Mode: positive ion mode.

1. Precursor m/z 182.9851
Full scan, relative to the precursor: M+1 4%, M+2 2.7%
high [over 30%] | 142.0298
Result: Reads as inorganic or metal-containing ion. This scan alone may not settle the call. Retention 4.9 min. Collision energy 35.

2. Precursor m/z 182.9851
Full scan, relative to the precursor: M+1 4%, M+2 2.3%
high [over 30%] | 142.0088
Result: Reads as inorganic or metal-containing ion. This scan alone may not settle the call. Retention 4.9 min. Collision energy 35.

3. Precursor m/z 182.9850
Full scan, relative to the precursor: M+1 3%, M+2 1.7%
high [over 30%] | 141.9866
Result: Reads as inorganic or metal-containing ion. This scan alone may not settle the call. Retention 5.0 min. Collision energy 35.

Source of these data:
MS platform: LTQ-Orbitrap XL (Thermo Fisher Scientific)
Run details: blank injection
Data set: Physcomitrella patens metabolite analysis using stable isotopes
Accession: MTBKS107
